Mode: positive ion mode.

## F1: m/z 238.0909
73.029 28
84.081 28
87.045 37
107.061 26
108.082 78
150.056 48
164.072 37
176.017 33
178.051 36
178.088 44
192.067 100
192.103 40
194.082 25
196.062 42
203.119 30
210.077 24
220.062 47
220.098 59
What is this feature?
Low-mass fragments fit 108.082 C7H10N+, 87.045 C4H7O2+, 84.081 C5H10N+, 73.029 C3H5O2+. Possible markers: 84.081 (lysine or pipecolate immonium). No formula scored well. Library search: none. CE 30.

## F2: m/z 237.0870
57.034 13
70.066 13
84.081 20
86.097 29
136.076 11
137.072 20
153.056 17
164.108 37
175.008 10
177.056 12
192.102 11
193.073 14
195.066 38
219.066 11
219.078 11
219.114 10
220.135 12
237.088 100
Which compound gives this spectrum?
Best ion formula, uncertain: C11H13N2O4+. A better scan would help confirm this. Estimated probability 0.66. CE 30.
Assigned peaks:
237.088 precursor
219.078 C11H11N2O3+
195.066 C10H11O4+
177.056 C10H9O3+
153.056 C8H9O3+
137.072 C7H9N2O+
136.076 C8H10NO+
84.081 C5H10N+
70.066 C4H8N+
57.034 C3H5O+

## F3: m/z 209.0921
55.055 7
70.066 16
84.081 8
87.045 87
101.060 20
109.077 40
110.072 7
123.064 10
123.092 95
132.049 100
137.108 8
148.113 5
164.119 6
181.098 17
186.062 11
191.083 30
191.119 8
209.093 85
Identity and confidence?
Ion C10H13N2O3+, likely [M+H]+ of C10H12N2O3; structure open. A better scan would help confirm this. Estimated probability 0.73. CE 30.
Assigned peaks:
209.093 precursor
191.083 C10H11N2O2+
181.098 C9H13N2O2+
137.108 C8H13N2+
123.092 C7H11N2+
109.077 C6H9N2+
101.060 C5H9O2+
87.045 C4H7O2+
84.081 C5H10N+
70.066 C4H8N+
55.055 C4H7+

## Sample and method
MS platform: Thermo Orbitrap Exploris 480
Extract: 50% methanol, C18 solid phase extraction
Material: feces
Clinical group: healthy control
Sample metadata: sample source: Fecal sample; chromatography: Reversed phase; CORTECS UPLC T3 (50 x 2.1mm, 1.6um); condition: Control
Data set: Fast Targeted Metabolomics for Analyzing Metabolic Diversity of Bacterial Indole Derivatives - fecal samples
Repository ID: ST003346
